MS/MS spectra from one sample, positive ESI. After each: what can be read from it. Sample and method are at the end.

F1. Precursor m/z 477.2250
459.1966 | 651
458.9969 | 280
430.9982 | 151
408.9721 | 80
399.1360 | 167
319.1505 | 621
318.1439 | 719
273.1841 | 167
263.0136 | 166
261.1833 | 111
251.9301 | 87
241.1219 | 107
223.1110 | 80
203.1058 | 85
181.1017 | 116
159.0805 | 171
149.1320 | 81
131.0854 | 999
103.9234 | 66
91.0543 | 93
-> Small ions: 149.1320 C11H17+, 131.0854 C10H11+, 91.0543 C7H7+. No formula scored well. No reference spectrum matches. Eluted at 308 s.

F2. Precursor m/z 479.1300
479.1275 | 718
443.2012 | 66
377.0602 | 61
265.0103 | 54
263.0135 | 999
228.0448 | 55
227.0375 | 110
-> Candidate ion formulas, none certain: C21H23N2O11+ 0.67. The first would be C21H22N2O11 as [M+H]+. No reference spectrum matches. Eluted at 304 s.

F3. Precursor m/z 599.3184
599.3218 | 204 C32H48NaO9+ precursor
581.3152 | 163
379.2093 | 110
361.1989 | 273
333.2041 | 304
321.1667 | 999 C16H26NaO5+
304.1643 | 55
289.1404 | 332 C15H22NaO4+
271.0935 | 128 C14H16NaO4+
243.0986 | 382 C13H16NaO3+
221.0783 | 93 C10H14NaO4+
219.0617 | 84 C10H12NaO4+
-> Best ion formula, uncertain: C32H48NaO9+. Eluted at 318 s.
Candidates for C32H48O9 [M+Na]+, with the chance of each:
- C=CC(OCc1ccc(OC)cc1)C1(C2CC(O)C3(O)CCC(C(OCOC)C(=O)C2C)C3(C)C)COC(C)(C)O1, p=0.06
- C=CC(OCc1ccc(OC)cc1)C1(C2CC(=O)C3(O)CCC(C(OCOC)C(O)C2C)C3(C)C)COC(C)(C)O1, p=0.05
- not listed, p=0.89

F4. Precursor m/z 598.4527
568.6866 | 73
521.2017 | 70
215.1649 | 57 C12H23O3+
172.0064 | 54
157.1221 | 999 C9H17O2+
117.0907 | 134 C6H13O2+
115.0753 | 264 C6H11O2+
99.0803 | 277 C6H11O+
90.9353 | 49
81.0700 | 78 C6H9+
-> Likely formula C30H60O10 ([M+NH4]+, ion C30H64NO10+). Eluted at 309 s.
Candidates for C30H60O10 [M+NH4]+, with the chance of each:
- C=CCOCC(C)OCC(C)OCC(C)OCC(C)OCC(C)OCC(C)OCC(C)OCC(C)OCC(C)O (in silico), p=0.16
- C=CCOC(C)COC(C)COC(C)COC(C)COC(C)COC(C)COC(C)COC(C)COC(C)CO (in silico), p=0.04
- 1,5,9,13,17,21,25,29,33,37-decaoxacyclotetracontane, C1COCCCOCCCOCCCOCCCOCCCOCCCOCCCOCCCOCCCOC1, p=0.03
- not listed, p=0.77

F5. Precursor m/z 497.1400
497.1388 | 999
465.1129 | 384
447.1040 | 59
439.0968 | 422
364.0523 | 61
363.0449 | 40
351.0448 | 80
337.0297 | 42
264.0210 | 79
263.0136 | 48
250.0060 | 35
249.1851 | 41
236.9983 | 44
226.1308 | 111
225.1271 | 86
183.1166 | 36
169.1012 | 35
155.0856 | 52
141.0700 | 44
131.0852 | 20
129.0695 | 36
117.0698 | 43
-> Mass differences fit CH4O to 465.1129. Candidate ion formulas, none certain: C21H25N2O12+ 0.68. Under C21H25N2O12+: assigned ions: 465.1129 C20H21N2O11+, 447.1040 C20H19N2O10+, 439.0968 C18H19N2O11+, 364.0523 C12H14NO12+, 363.0449 C15H11N2O9+, 351.0448 C14H11N2O9+, 337.0297 C13H9N2O9+, 236.9983 C5H5N2O9+, 225.1271 C16H17O+, 183.1166 C14H15+, 169.1012 C13H13+, 155.0856 C12H11+, 141.0700 C11H9+, 131.0852 C10H11+, 129.0695 C10H9+, 117.0698 C9H9+. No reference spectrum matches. Eluted at 326 s.

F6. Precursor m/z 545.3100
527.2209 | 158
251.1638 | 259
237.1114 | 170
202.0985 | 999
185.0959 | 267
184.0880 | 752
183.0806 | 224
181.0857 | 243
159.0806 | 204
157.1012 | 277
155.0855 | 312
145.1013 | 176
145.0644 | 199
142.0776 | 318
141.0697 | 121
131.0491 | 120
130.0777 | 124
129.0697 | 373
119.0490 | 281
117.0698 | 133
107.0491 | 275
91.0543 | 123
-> Candidate ion formulas, none certain: C31H45O8+ 0.69. Under C31H45O8+: peaks explained: 251.1638 C15H23O3+, 237.1114 C13H17O4+, 185.0959 C13H13O+, 183.0806 C13H11O+, 181.0857 C10H13O3+, 159.0806 C11H11O+, 157.1012 C12H13+, 155.0855 C12H11+, 145.1013 C11H13+, 145.0644 C10H9O+, 141.0697 C11H9+, 131.0491 C9H7O+, 129.0697 C10H9+, 119.0490 C8H7O+, 117.0698 C9H9+, 107.0491 C7H7O+, 91.0543 C7H7+. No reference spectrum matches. Eluted at 313 s.

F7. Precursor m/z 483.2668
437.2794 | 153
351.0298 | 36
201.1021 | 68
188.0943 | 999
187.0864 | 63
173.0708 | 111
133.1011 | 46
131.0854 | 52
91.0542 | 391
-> Small ions: 131.0854 C10H11+, 91.0542 C7H7+. Often a marker: 91.0542 (benzyl or tropylium); isomers are possible. Candidate ion formulas, none certain: C28H39N2O3S+ 0.29. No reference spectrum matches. Eluted at 325 s.

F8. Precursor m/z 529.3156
477.2990 | 66
449.3054 | 119 C30H41O3+ loss of CH4O4
327.1947 | 61 C21H27O3+
303.1962 | 94 C19H27O3+
275.2001 | 60 C18H27O2+
257.1902 | 60 C18H25O+
251.2003 | 69 C16H27O2+
215.1066 | 61 C14H15O2+
191.1074 | 104 C12H15O2+
187.1119 | 62 C13H15O+
177.1270 | 71 C12H17O+
173.0960 | 61 C12H13O+
157.1014 | 71 C12H13+
155.0855 | 110 C12H11+
153.0909 | 190 C9H13O2+
151.1117 | 364 C10H15O+
109.0647 | 999 C7H9O+
107.0490 | 217 C7H7O+
91.0543 | 73 C7H7+
85.1012 | 66 C6H13+
81.0699 | 102 C6H9+
79.0544 | 69 C6H7+
-> Best ion formula, uncertain: C31H45O7+. Eluted at 313 s.

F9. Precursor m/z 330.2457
330.2457 | 999 C18H36NO2S+ precursor
301.2185 | 52 C17H33O2S+ loss of CH3N
299.2033 | 156 C17H31O2S+ loss of CH5N
284.2397 | 39 C17H34NS+ loss of CH2O2
227.1829 | 34 C14H27S+
226.2528 | 455 C15H32N+
145.0320 | 21 C6H9O2S+
123.1168 | 38 C9H15+
111.1167 | 21 C8H15+
109.1011 | 98 C8H13+
105.0004 | 25 C3H5O2S+
102.0548 | 61 C4H8NO2+
101.0419 | 56 C5H9S+
97.1011 | 40 C7H13+
95.0855 | 137 C7H11+
90.0371 | 31 C3H8NS+
88.0756 | 22 C4H10NO+
87.0263 | 91 C4H7S+
86.9898 | 24 C3H3OS+
85.1011 | 22 C6H13+
83.0856 | 37 C6H11+
81.0700 | 111 C6H9+
-> Likely formula C18H35NO2S ([M+H]+, ion C18H36NO2S+). Eluted at 314 s.

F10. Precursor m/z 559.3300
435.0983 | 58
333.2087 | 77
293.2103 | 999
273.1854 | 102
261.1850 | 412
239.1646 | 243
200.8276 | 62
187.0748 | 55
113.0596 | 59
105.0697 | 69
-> Candidate ion formulas, none certain: C29H51O8S+ 0.73. The first would be C29H50O8S as [M+H]+. Under C29H51O8S+: peaks explained: 333.2087 C17H33O4S+, 293.2103 C18H29O3+, 273.1854 C18H25O2+, 261.1850 C17H25O2+, 239.1646 C14H23O3+, 187.0748 C12H11O2+, 113.0596 C6H9O2+, 105.0697 C8H9+. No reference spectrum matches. Eluted at 314 s.

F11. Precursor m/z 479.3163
479.3149 | 200 C31H43O4+ precursor
461.1943 | 999
461.1188 | 235
391.0767 | 165
378.2566 | 210 C26H34O2+•
377.0626 | 224
363.0445 | 523
264.2044 | 175
263.1999 | 515 C17H27O2+
249.1846 | 940 C16H25O2+
236.9985 | 186
235.1694 | 143 C15H23O2+
225.1273 | 544 C16H17O+
221.1538 | 138 C14H21O2+
207.1161 | 225 C16H15+
183.1164 | 268 C14H15+
181.1008 | 278 C14H13+
169.1013 | 151 C13H13+
165.0913 | 179 C10H13O2+
155.0857 | 194 C12H11+
143.0856 | 196 C11H11+
141.0697 | 182 C11H9+
-> Best ion formula, uncertain: C31H43O4+. This scan alone may not settle the call. Eluted at 323 s.

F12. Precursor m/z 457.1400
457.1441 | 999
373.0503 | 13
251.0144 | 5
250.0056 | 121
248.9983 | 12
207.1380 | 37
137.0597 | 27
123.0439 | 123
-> Candidate ion formulas, none certain: C21H26N2NaO6S+ 0.09. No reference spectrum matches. Eluted at 305 s.

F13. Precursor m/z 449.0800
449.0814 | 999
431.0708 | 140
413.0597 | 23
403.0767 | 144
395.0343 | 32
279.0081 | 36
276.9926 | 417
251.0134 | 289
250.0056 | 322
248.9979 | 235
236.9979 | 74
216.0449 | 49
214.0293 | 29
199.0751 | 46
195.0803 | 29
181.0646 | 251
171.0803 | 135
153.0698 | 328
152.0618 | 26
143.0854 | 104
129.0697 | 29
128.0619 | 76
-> Mass differences fit H2O to 431.0708. Small ions: 143.0854 C11H11+, 129.0697 C10H9+. Candidate ion formulas, none certain: C17H18N2NaO11+ 0.10; C25H19Cl2N2O2+ 0.10. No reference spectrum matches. Eluted at 324 s.

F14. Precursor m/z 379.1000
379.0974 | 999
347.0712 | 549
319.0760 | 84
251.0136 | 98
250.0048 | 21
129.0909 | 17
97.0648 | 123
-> Small ions: 97.0648 C6H9O+. Candidate ion formulas, none certain: C19H17F2O6+ 0.16. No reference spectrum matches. Eluted at 317 s.

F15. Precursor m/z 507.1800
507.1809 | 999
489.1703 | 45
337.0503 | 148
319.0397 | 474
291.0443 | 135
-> Candidate ion formulas, none certain: C32H27O6+ 0.75; C20H31N2O13+ 0.19. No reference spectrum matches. Eluted at 311 s.

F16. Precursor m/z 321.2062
321.2057 | 999 C19H29O4+ precursor
308.8585 | 14
289.1791 | 123 C18H25O3+ loss of CH4O
261.1851 | 20 C17H25O2+ loss of C2H4O2
251.1272 | 146 C14H19O4+ loss of C5H10
247.1690 | 36 C16H23O2+ loss of C3H6O2
219.1021 | 131 C13H15O3+
205.0864 | 37 C12H13O3+
201.0906 | 105
191.1062 | 19 C12H15O2+
187.0753 | 22
177.0906 | 21 C11H13O2+
177.0544 | 22 C10H9O3+
175.0756 | 26 C11H11O2+
173.0966 | 25 C12H13O+
163.0753 | 34 C10H11O2+
159.0804 | 56 C11H11O+
135.0807 | 25 C9H11O+
107.0851 | 21 C8H11+
96.0978 | 15
91.9088 | 14
-> Likely formula C19H28O4 ([M+H]+, ion C19H29O4+). Eluted at 325 s.

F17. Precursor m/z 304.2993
304.2992 | 999 C21H38N+ precursor
212.2371 | 236 C14H30N+ loss of C7H8
91.0542 | 476 C7H7+
-> Benzododecinium, CCCCCCCCCCCC[N+](C)(C)Cc1ccccc1 or a close isomer (C21H38N, [M]+). Eluted at 312 s.
Candidates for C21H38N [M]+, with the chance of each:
- Benzododecinium, CCCCCCCCCCCC[N+](C)(C)Cc1ccccc1, p=0.97
- not listed, p=0.03

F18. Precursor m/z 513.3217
496.3923 | 122
478.3044 | 169
331.2261 | 828 C21H31O3+
328.2021 | 60
276.2038 | 82
245.1530 | 151 C16H21O2+
227.1435 | 133 C16H19O+
209.1327 | 190 C16H17+
205.0429 | 77
203.1070 | 110 C13H15O2+
177.1124 | 98
158.1046 | 134
157.1011 | 278 C12H13+
145.1010 | 101 C11H13+
143.0854 | 670 C11H11+
134.0891 | 159
133.0858 | 472
131.0856 | 82 C10H11+
129.0696 | 154 C10H9+
90.0629 | 188
89.0597 | 999
85.1012 | 217 C6H13+
-> Best ion formula, uncertain: C31H45O6+. Another ion of the same compound would help confirm this. Eluted at 326 s.

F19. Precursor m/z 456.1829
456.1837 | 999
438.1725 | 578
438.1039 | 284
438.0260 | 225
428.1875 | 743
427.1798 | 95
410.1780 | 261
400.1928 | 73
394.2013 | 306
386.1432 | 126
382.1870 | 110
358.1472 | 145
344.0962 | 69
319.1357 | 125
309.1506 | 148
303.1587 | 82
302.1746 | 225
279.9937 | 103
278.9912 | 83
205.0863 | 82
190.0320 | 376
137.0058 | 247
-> Mass differences fit H2O to 438.1725, CO to 428.1875, CH2O2 to 410.1780. Candidate ion formulas, none certain: C25H30NO5S+ 0.75. Under C25H30NO5S+: fragments: 438.1725 C25H28NO4S+, 428.1875 C24H30NO4S+, 410.1780 C24H28NO3S+, 400.1928 C23H30NO3S+, 394.2013 C24H28NO4+, 386.1432 C21H24NO4S+, 358.1472 C20H24NO3S+, 344.0962 C18H18NO4S+, 319.1357 C18H23O3S+, 309.1506 C17H25O3S+, 303.1587 C18H23O4+, 302.1746 C18H24NO3+, 205.0863 C12H13O3+, 190.0320 C10H8NOS+, 137.0058 C7H5OS+. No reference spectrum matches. Eluted at 323 s.

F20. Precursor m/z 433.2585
252.0164 | 49
251.0133 | 48
249.1847 | 999 C16H25O2+
221.1540 | 128 C14H21O2+
208.0422 | 44
165.0907 | 161 C10H13O2+
137.0593 | 34
95.0856 | 41 C7H11+
-> Best ion formula, uncertain: C25H37O6+. Eluted at 317 s.
Candidates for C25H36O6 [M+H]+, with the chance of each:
- CC(C)=CC1OC(C)(CCC2(O)OC(=O)C=C2C)C2C(=O)C3C(C)CCC3C(C)C12O, p=0.23
- not listed, p=0.77

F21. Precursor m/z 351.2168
351.2160 | 68 C20H31O5+ precursor
293.2106 | 988 C18H29O3+ loss of C2H2O2
292.2024 | 152 C18H28O3+•
291.1948 | 182 C18H27O3+ loss of C2H4O2
263.1638 | 77 C16H23O3+ loss of C4H8O2
261.1845 | 999 C17H25O2+ loss of C3H6O3
249.1488 | 102 C15H21O3+
233.1905 | 32
221.1172 | 434 C13H17O3+
209.1171 | 75 C12H17O3+
205.1592 | 57 C14H21O+
192.1510 | 128 C13H20O+•
191.1429 | 331 C13H19O+
191.1063 | 171 C12H15O2+
177.1272 | 71 C12H17O+
177.0910 | 70 C11H13O2+
167.1067 | 171 C10H15O2+
-> Likely formula C20H30O5 ([M+H]+, ion C20H31O5+). Eluted at 314 s.

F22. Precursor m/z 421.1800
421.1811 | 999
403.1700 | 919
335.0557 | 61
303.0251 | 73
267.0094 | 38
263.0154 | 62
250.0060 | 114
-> Mass differences fit H2O to 403.1700. Candidate ion formulas, none certain: C17H29N2O10+ 0.25. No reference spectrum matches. Eluted at 325 s.

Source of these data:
Species: Pseudomonas
MS platform: Q Exactive
Run details: fraction: 20
Project: Fractions Pseudomonas
Keywords: Bioactivity guided fractionation
Accession: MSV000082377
